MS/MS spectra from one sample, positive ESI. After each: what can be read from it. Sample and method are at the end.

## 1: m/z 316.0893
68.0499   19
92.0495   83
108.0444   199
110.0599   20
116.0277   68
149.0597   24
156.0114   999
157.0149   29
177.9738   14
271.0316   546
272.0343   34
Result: Mass differences fit C2H7N to 271.0316. Fragments with one fitting formula: 108.0444 C6H6NO+, 92.0495 C6H6N+. Formula: undetermined. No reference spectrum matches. Retention time: 2.4 min.

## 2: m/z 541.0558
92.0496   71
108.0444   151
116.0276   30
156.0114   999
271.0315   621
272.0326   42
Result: The ion at 271.0315 would be the monomer if this is a proton-bound dimer. Fragments with one fitting formula: 108.0444 C6H6NO+, 92.0496 C6H6N+. Formula: undetermined. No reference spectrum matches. Retention time: 2.4 min.

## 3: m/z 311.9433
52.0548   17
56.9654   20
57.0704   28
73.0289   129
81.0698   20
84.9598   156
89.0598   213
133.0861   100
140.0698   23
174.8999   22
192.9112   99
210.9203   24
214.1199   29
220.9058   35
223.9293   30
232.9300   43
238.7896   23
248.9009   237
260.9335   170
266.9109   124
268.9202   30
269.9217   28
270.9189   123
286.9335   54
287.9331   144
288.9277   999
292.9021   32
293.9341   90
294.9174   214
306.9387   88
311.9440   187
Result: Likely inorganic or metal-containing ion. Retention time: 2.3 min.

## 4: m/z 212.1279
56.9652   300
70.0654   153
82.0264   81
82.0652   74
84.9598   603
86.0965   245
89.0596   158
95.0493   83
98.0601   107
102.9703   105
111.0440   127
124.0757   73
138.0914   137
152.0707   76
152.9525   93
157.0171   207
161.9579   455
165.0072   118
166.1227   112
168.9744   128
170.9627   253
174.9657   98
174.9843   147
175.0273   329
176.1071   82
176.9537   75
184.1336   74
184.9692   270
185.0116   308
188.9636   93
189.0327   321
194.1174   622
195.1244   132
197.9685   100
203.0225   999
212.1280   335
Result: C11H18NO3+; most likely C11H17NO3 as [M+H]+. No structure assigned. Some main peaks are unassigned, so the spectrum may be mixed. Retention time: 2.1 min.

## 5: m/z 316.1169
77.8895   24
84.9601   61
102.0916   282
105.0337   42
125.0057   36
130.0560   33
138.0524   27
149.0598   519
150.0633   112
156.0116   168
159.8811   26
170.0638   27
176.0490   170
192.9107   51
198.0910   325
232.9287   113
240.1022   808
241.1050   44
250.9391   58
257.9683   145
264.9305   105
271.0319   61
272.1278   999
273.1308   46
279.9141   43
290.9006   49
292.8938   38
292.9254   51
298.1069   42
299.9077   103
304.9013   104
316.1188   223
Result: Best ion formula, uncertain: C17H18NO5+. Retention time: 2.4 min.
Fragment ions: m/z 102.0916 C5H12NO+; m/z 105.0337 C7H5O+; m/z 149.0598 C9H9O2+; m/z 198.0910 C13H12NO+; m/z 240.1022 C15H14NO2+ (loss of C2H4O3); m/z 272.1278 C16H18NO3+ (loss of CO2); m/z 298.1069 C17H16NO4+ (loss of H2O); m/z 316.1188 precursor

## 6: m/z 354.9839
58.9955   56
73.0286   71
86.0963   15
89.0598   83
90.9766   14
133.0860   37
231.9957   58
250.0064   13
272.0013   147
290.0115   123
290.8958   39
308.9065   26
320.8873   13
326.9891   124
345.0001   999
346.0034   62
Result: Mass differences fit CO to 326.9891. Fragments with one fitting formula: 89.0598 C4H9O2+, 73.0286 C3H5O2+. Formula: undetermined. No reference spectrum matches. Retention time: 2.4 min.

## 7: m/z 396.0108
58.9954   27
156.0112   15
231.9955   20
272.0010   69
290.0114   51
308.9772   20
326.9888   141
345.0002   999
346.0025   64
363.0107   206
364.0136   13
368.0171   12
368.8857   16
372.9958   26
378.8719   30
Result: Candidate ion formulas, none certain: C15H11FN3O5S2+ 0.23. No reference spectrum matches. Retention time: 2.4 min.

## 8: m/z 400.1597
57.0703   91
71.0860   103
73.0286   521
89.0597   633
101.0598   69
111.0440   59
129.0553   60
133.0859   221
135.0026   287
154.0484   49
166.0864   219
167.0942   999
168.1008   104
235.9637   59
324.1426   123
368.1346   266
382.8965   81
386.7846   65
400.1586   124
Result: Mass differences fit CH4O to 368.1346. Candidate ion formulas, none certain: C18H26NO9+ 0.73. Top candidate: [M+NH4]+ of C18H22O9. Under C18H26NO9+: fragment formulas: 368.1346 C17H22NO8+, 324.1426 C16H22NO6+, 166.0864 C9H12NO2+, 133.0859 C6H13O3+, 129.0553 C6H9O3+, 111.0440 C6H7O2+, 101.0598 C5H9O2+, 89.0597 C4H9O2+, 73.0286 C3H5O2+, 71.0860 C5H11+, 57.0703 C4H9+. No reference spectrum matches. Retention time: 2.2 min.

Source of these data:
Mass spectrometer: Q Exactive
Study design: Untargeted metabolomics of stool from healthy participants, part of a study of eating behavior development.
Method: C18 RP-UHPLC, Q Exactive, positive mode
Run type: standard
Title: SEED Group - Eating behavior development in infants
